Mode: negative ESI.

{"spectrum": "F1", "pepmass": 270.1486, "peaks": {"59.013": [100, "C2H3O2-"], "141.097": 59, "141.109": 33}}
Call: Ion formula probably C17H20NO2-. Eluted at 5.5 min. Energy setting: 30.

{"spectrum": "F2", "pepmass": 135.0293, "peaks": {"44.999": [9, "CHO2- loss of C3H6O3"], "72.995": [44, "C2HO3- loss of C2H6O2"], "75.009": [100, "C2H3O3- loss of C2H4O2"]}}
Call: The ion is C4H7O5-. Eluted at 5.3 min. Energy setting: 30.

{"spectrum": "F3", "pepmass": 175.0229, "peaks": {"59.015": [100, "C2H3O2-"], "74.026": 14}}
Call: Ion formula probably C6H7O6-. The spectrum may be mixed. Eluted at 5.6 min. Energy setting: 30.

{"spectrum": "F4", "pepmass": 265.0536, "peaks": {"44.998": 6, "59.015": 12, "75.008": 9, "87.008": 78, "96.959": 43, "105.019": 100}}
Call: Candidate ion formulas, none certain: C13H13O4S- (95% of fragment height). The first would be C13H14O4S as [M-H]-. Under C13H13O4S-: assigned ions: 105.019 C3H5O4-, 96.959 HO4S-, 87.008 C3H3O3-, 75.008 C2H3O3-, 59.015 C2H3O2-, 44.998 CHO2-. Eluted at 5.6 min. Energy setting: 30.

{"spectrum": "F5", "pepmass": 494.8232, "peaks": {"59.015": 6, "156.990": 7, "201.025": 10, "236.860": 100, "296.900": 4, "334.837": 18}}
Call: Likely inorganic or metal-containing ion. Eluted at 5.5 min. Energy setting: 30.

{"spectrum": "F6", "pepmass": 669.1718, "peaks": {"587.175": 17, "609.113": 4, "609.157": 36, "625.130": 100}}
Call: Candidate ion formulas, none certain: C23H33N4O19- (88% of fragment height). Losses from the precursor: C2H4O2 to 609.157. Eluted at 5.6 min. Energy setting: 30.

{"spectrum": "F7", "pepmass": 271.1035, "peaks": {"111.057": [100, "C5H7N2O-"], "138.066": [89, "C6H8N3O-"], "154.948": 47}}
Call: Ion formula probably C10H15N4O5-. Eluted at 5.5 min. Energy setting: 30.

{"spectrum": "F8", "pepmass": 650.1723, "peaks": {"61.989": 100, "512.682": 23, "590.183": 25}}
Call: Candidate ion formulas, none certain: C37H27F3N3O3S- (79% of fragment height); C41H29FNO4S- (79% of fragment height). Eluted at 5.5 min. Energy setting: 30.

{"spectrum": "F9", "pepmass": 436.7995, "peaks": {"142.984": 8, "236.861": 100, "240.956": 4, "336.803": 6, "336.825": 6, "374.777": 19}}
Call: Likely inorganic or metal-containing ion. Eluted at 5.4 min. Energy setting: 30.

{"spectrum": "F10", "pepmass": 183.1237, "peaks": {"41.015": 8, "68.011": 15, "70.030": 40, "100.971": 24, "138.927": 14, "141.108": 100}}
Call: Ion formula probably C8H15N4O-. Much of the strong signal is not assigned to this ion. Eluted at 5.3 min. Energy setting: 30.

{"spectrum": "F11", "pepmass": 387.1905, "peaks": {"59.015": [30, "C2H3O2-"], "159.076": [100, "C6H11N2O3-"], "352.147": 37}}
Call: Ion formula probably C21H27N2O5-. Eluted at 5.7 min. Energy setting: 30.

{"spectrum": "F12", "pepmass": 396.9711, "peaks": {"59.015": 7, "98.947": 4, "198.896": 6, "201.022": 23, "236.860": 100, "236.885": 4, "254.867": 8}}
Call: Likely inorganic or metal-containing ion. The spectrum may be mixed. Eluted at 5.4 min. Energy setting: 30.

{"spectrum": "F13", "pepmass": 196.0265, "peaks": {"59.012": [14, "C2H3O2- acetate or sugar cross-ring ion"], "79.958": 100, "80.965": [13, "HO3S-"], "124.006": [92, "C2H6NO3S- taurine"]}}
Call: Likely Tauropine, CC(NCCS(=O)(=O)O)C(=O)O (C5H11NO5S, [M-H]-). A better scan would help confirm this. Eluted at 5.4 min. Energy setting: 30.
Possible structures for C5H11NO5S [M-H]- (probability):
  Tauropine, CC(NCCS(=O)(=O)O)C(=O)O (73%)
  not listed (27%)

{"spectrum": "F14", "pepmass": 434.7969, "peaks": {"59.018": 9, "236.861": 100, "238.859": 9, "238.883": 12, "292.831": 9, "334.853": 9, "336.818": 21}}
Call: Likely inorganic or metal-containing ion. Eluted at 5.4 min. Energy setting: 30.

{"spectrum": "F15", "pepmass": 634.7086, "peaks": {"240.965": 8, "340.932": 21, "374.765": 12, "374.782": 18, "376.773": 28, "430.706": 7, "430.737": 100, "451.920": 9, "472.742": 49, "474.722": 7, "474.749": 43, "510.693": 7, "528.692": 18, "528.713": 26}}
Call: Likely inorganic or metal-containing ion. Eluted at 5.4 min. Energy setting: 30.

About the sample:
MS platform: ABI Sciex 6600 TripleTOF
Method: HILIC, negative mode
Run type: pooled QC
Run details: sample source: holobiont; material: Holobiont; chromatography: HILIC; ACQUITY UPLC BEH Amide (100 x 2.1mm,1.7um)
Project: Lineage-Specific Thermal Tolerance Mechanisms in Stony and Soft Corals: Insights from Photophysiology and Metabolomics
